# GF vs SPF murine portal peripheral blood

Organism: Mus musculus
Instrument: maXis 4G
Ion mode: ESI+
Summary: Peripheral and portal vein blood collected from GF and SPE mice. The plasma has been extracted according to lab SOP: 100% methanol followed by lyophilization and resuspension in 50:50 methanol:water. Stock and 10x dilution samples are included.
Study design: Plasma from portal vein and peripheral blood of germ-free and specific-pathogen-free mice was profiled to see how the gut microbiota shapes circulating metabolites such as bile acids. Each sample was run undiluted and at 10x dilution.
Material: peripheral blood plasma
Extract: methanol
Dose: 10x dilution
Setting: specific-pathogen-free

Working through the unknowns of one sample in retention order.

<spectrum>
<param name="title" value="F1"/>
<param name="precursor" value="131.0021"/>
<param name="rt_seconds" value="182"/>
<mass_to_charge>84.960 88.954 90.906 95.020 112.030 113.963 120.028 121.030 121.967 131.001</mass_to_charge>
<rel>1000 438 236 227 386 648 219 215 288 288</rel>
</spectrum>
Likely inorganic or metal-containing ion. This scan alone may not settle the call.

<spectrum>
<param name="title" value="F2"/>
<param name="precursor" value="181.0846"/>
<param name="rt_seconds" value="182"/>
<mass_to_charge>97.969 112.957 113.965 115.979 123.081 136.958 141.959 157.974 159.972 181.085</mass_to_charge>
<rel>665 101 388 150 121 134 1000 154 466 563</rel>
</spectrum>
Likely inorganic or metal-containing ion.

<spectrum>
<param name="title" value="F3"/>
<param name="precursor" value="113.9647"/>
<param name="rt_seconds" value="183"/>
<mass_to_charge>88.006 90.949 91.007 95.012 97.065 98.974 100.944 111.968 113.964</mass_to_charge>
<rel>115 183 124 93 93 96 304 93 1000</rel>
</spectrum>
Likely iron adduct ion: FeC2H4NO+. This scan alone may not settle the call.

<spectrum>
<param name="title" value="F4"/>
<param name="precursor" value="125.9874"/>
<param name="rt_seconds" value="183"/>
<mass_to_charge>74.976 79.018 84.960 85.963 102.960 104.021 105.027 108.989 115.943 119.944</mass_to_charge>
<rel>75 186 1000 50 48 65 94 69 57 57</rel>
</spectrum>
Likely inorganic or metal-containing ion.

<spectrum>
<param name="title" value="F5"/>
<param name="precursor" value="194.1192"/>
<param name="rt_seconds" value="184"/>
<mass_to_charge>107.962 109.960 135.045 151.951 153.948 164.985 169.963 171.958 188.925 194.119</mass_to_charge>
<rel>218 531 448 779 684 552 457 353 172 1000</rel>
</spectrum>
Likely inorganic or metal-containing ion. This scan alone may not settle the call.

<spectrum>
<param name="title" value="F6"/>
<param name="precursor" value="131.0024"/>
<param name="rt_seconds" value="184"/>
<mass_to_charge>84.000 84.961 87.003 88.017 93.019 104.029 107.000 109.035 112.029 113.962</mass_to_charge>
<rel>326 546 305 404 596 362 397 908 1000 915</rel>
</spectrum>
Mass differences fit C2H6O to 84.961.

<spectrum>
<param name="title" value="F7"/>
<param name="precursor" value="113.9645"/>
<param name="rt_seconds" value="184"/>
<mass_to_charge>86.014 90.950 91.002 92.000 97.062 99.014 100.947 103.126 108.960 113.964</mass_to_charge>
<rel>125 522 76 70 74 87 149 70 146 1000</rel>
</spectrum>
Likely iron adduct ion: FeC2H4NO+.

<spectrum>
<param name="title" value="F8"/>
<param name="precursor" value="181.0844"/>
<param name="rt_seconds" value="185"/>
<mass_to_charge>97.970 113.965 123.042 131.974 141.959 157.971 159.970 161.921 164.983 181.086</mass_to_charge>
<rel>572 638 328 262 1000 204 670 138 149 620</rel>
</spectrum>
Likely inorganic or metal-containing ion.

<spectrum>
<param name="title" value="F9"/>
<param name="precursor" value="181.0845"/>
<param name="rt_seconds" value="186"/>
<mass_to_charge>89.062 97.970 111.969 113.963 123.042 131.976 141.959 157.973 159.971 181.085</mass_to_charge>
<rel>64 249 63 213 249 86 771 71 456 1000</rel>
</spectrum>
Likely inorganic or metal-containing ion.

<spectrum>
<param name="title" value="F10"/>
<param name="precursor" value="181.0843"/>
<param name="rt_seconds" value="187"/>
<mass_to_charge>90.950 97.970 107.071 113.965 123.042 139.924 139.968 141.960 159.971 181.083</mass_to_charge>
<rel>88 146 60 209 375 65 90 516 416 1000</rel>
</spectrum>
Likely inorganic or metal-containing ion.

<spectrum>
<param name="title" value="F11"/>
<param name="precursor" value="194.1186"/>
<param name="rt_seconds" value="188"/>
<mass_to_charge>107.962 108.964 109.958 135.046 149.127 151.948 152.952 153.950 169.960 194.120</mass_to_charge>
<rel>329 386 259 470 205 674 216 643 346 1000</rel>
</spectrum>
Ion formula probably C11H16NO2+. This scan alone may not settle the call. Some main peaks are unassigned, so the spectrum may be mixed.

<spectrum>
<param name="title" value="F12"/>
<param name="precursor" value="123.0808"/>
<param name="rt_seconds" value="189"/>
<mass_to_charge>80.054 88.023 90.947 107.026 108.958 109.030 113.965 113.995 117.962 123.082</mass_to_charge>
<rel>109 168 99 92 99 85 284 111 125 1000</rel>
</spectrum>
Ion formula probably C8H11O+. Possibly formed in the source.

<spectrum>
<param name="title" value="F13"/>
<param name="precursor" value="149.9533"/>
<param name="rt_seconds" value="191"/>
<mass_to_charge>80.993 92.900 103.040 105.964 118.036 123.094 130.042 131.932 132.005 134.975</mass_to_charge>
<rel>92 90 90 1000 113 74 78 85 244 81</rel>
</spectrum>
Mass differences fit CO2 to 105.964.

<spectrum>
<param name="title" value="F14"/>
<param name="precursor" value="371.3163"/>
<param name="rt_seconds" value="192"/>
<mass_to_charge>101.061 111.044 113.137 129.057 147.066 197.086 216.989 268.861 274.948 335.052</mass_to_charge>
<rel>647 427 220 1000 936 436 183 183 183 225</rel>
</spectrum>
Ion formula probably C22H43O4+. Some main peaks are unassigned, so the spectrum may be mixed.

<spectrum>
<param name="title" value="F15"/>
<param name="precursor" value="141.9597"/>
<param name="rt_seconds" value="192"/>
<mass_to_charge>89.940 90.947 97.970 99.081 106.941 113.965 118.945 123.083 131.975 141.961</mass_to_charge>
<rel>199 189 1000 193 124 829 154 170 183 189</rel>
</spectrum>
Likely inorganic or metal-containing ion. This scan alone may not settle the call.
